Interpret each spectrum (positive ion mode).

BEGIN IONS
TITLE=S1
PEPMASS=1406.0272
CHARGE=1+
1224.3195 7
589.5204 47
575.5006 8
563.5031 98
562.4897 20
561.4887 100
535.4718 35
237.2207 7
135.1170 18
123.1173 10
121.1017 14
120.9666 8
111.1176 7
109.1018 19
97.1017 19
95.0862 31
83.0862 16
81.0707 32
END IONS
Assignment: Ion formula probably C74H148N2NaO16P2+. This ion alone may not settle the call. Much of the strong signal is not assigned to this ion. Retention 479 s.

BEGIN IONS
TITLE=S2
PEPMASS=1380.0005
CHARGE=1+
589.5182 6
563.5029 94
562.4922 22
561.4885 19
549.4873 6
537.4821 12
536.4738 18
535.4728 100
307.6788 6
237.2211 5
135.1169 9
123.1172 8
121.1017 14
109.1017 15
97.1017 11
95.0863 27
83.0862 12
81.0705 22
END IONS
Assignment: Small ions: 135.1169 C10H15+, 123.1172 C9H15+, 121.1017 C9H13+, 109.1017 C8H13+, 97.1017 C7H13+, 95.0863 C7H11+, 83.0862 C6H11+, 81.0705 C6H9+. No confident formula. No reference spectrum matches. Retention 474 s.

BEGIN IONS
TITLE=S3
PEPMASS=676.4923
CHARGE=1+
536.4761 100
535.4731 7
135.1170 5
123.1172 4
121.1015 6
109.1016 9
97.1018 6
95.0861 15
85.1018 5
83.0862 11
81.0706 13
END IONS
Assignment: Composition C36H71NO8P+; not identified further. Retention 463 s.

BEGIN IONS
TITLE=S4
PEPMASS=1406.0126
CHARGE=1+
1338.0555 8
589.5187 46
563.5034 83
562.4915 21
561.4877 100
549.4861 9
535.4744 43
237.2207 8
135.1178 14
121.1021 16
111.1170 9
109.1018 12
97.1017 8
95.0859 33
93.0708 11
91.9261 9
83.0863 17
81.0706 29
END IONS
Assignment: Small ions: 111.1170 C8H15+, 109.1018 C8H13+, 97.1017 C7H13+, 95.0859 C7H11+, 81.0706 C6H9+. No confident formula. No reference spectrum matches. Retention 481 s.

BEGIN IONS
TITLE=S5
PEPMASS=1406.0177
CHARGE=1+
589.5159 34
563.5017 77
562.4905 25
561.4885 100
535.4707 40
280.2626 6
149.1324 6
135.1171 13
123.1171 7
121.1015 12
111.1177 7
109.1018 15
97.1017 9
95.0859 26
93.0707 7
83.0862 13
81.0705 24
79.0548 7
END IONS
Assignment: Composition C74H148N2NaO16P2+; not identified further. This ion alone may not settle the call. Much of the strong signal is not assigned to this ion. Retention 480 s.

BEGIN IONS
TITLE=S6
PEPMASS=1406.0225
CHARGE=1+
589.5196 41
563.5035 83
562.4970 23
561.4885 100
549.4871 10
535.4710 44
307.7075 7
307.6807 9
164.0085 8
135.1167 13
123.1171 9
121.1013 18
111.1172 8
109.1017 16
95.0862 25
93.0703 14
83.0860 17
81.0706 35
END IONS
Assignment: Composition C74H148N2NaO16P2+; not identified further. This ion alone may not settle the call. Much of the strong signal is not assigned to this ion. Retention 481 s.

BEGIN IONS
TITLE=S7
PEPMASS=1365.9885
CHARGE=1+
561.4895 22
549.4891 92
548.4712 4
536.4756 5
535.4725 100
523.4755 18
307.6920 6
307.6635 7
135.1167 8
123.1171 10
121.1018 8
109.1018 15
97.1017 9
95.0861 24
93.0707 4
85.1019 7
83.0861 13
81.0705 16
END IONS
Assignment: Small ions: 135.1167 C10H15+, 123.1171 C9H15+, 121.1018 C9H13+, 109.1018 C8H13+, 97.1017 C7H13+, 95.0861 C7H11+, 85.1019 C6H13+, 83.0861 C6H11+, 81.0705 C6H9+. No confident formula. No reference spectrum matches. Retention 482 s.

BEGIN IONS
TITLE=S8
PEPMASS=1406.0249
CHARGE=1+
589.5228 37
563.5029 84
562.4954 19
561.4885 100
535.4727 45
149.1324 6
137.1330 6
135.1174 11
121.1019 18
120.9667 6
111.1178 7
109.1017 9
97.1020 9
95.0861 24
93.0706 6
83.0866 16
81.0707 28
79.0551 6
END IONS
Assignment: Composition C74H148N2NaO16P2+; not identified further. This ion alone may not settle the call. Much of the strong signal is not assigned to this ion. Retention 469 s.

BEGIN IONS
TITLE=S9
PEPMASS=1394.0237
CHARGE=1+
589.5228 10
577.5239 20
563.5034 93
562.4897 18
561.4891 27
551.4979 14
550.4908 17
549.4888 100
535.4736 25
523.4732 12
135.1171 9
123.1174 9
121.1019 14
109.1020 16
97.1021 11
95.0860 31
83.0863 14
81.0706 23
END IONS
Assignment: Small ions: 135.1171 C10H15+, 123.1174 C9H15+, 121.1019 C9H13+, 95.0860 C7H11+, 81.0706 C6H9+. No confident formula. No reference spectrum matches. Retention 487 s.

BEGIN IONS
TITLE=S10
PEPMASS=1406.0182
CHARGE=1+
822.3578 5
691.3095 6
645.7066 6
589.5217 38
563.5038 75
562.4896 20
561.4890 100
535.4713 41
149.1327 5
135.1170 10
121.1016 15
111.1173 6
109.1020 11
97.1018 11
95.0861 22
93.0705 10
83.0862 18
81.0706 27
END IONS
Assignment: Composition C74H148N2NaO16P2+; not identified further. This ion alone may not settle the call. Much of the strong signal is not assigned to this ion. Retention 462 s.

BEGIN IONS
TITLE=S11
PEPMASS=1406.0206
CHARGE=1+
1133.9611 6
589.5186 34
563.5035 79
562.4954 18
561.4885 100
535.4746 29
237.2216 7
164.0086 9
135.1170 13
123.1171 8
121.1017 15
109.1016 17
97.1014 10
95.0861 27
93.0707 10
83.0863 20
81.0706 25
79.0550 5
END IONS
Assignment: Composition C74H148N2NaO16P2+; not identified further. This ion alone may not settle the call. Much of the strong signal is not assigned to this ion. Retention 478 s.

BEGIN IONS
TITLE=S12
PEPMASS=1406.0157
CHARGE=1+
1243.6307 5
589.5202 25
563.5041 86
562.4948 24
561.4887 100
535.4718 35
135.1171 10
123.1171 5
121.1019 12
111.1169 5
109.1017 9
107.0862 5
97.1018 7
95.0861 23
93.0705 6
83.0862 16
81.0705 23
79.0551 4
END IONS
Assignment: Composition C74H148N2NaO16P2+; not identified further. This ion alone may not settle the call. Much of the strong signal is not assigned to this ion. Retention 470 s.

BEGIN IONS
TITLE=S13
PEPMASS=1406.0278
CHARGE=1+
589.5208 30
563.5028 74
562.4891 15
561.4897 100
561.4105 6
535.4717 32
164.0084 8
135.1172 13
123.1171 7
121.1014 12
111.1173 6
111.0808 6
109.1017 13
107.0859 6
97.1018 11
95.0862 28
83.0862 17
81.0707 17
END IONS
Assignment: Composition C74H148N2NaO16P2+; not identified further. This ion alone may not settle the call. Much of the strong signal is not assigned to this ion. Retention 471 s.

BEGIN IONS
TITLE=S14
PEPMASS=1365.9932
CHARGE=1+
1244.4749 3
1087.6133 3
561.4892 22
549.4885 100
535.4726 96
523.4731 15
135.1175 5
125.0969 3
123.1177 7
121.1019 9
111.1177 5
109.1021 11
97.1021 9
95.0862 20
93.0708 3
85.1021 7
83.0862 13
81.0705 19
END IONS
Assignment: Small ions: 135.1175 C10H15+, 123.1177 C9H15+, 121.1019 C9H13+, 95.0862 C7H11+, 83.0862 C6H11+, 81.0705 C6H9+. No confident formula. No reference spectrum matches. Retention 487 s.

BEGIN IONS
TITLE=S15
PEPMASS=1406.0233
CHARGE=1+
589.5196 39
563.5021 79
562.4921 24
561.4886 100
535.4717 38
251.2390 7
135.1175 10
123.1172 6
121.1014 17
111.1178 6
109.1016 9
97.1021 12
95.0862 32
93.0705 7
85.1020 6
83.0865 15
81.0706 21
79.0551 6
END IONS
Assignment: Composition C74H148N2NaO16P2+; not identified further. This ion alone may not settle the call. Much of the strong signal is not assigned to this ion. Retention 472 s.

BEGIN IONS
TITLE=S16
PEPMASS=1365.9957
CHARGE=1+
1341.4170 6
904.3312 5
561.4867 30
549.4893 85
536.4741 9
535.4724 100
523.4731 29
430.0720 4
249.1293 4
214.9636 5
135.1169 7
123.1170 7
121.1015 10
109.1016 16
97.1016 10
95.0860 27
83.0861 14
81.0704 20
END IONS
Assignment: Small ions: 135.1169 C10H15+, 123.1170 C9H15+, 121.1015 C9H13+, 109.1016 C8H13+, 97.1016 C7H13+, 95.0860 C7H11+, 83.0861 C6H11+, 81.0704 C6H9+. No confident formula. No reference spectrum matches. Retention 479 s.

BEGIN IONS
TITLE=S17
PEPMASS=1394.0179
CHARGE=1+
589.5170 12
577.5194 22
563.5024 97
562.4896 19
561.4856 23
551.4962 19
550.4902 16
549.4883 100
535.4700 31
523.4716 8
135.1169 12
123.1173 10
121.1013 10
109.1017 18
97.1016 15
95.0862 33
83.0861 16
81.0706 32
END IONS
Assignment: Small ions: 135.1169 C10H15+, 123.1173 C9H15+, 121.1013 C9H13+, 109.1017 C8H13+, 97.1016 C7H13+, 95.0862 C7H11+, 83.0861 C6H11+, 81.0706 C6H9+. No confident formula. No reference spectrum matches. Retention 484 s.

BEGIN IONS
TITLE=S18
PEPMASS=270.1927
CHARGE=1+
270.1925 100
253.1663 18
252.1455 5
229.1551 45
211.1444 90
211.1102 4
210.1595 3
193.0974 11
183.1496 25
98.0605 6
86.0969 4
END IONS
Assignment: Ion formula probably C12H24N5O2+. (p = 0.61). Retention 454 s.
Peak formulas, by exact mass: 86.0969: C5H12N+; 98.0605: C5H8NO+; 183.1496: C10H19N2O+ loss of C2H5N3O; 211.1444: C11H19N2O2+ loss of CH5N3; 253.1663: C12H21N4O2+ loss of NH3; 270.1925: C12H24N5O2+ precursor
Ranked candidates for C12H23N5O2 [M+H]+: 0.27 cyclo(L-Leu-Arg), CC(C)CC1NC(=O)C(CCCNC(=N)N)NC1=O; 0.03 CCC(C)C1NC(=O)C(CCCNC(=N)N)NC1=O (in silico); 0.70 none of these

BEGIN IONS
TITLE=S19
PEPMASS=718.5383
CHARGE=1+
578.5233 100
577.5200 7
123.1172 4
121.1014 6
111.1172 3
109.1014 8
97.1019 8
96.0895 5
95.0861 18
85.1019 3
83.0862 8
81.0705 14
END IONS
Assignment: Composition C39H77NO8P+; not identified further. Retention 483 s.

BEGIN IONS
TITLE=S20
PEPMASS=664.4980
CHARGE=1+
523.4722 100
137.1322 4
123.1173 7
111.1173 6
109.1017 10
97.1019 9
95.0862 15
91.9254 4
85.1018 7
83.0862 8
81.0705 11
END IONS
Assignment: Small ions: 123.1173 C9H15+, 111.1173 C8H15+, 109.1017 C8H13+, 97.1019 C7H13+, 95.0862 C7H11+, 85.1018 C6H13+, 83.0862 C6H11+, 81.0705 C6H9+. Candidate ion formulas, none certain: C35H70NO10+ (82% of fragment height). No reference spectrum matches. Retention 457 s.

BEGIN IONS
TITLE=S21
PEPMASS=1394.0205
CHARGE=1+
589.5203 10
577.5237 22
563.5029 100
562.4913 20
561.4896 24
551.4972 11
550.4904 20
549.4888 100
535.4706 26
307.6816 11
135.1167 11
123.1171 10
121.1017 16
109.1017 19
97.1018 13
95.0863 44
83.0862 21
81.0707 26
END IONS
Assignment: Small ions: 135.1167 C10H15+, 123.1171 C9H15+, 121.1017 C9H13+, 109.1017 C8H13+, 97.1018 C7H13+, 95.0863 C7H11+, 83.0862 C6H11+. No confident formula. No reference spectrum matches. Retention 483 s.

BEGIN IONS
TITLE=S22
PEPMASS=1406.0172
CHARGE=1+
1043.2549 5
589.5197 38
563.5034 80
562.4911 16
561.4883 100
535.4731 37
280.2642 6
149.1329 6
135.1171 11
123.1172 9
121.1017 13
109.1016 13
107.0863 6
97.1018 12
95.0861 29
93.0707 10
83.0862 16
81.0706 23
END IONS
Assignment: Composition C74H148N2NaO16P2+; not identified further. This ion alone may not settle the call. Much of the strong signal is not assigned to this ion. Retention 477 s.

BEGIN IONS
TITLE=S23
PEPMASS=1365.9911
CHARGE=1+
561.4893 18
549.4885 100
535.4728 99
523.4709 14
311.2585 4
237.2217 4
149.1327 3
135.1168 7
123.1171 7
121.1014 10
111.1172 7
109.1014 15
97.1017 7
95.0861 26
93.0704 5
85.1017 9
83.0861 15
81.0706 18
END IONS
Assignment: Small ions: 135.1168 C10H15+, 123.1171 C9H15+, 121.1014 C9H13+, 111.1172 C8H15+, 109.1014 C8H13+, 97.1017 C7H13+, 95.0861 C7H11+, 85.1017 C6H13+, 83.0861 C6H11+, 81.0706 C6H9+. No confident formula. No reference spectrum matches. Retention 489 s.

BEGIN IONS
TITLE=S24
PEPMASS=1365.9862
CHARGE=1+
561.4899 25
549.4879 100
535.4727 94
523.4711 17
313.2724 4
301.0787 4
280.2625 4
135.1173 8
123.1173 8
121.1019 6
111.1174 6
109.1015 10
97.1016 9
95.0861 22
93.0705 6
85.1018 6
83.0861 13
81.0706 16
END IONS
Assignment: Small ions: 135.1173 C10H15+, 123.1173 C9H15+, 121.1019 C9H13+, 111.1174 C8H15+, 109.1015 C8H13+, 97.1016 C7H13+, 95.0861 C7H11+, 93.0705 C7H9+, 85.1018 C6H13+, 83.0861 C6H11+, 81.0706 C6H9+. No confident formula. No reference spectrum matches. Retention 484 s.

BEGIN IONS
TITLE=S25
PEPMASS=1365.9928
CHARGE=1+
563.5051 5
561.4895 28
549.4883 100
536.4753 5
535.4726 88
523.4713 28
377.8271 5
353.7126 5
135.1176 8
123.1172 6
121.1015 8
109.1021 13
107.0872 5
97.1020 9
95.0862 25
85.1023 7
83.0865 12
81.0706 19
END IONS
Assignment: Small ions: 135.1176 C10H15+, 123.1172 C9H15+, 121.1015 C9H13+, 95.0862 C7H11+, 81.0706 C6H9+. No confident formula. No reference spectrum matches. Retention 481 s.

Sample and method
Organism: Alteromonas
Instrument: Q Exactive
Preparation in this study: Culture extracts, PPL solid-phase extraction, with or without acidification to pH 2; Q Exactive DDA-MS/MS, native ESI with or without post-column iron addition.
Medium: iron-free medium
Extract: PPL SPE, not acidified
Genotype: wild type
Study: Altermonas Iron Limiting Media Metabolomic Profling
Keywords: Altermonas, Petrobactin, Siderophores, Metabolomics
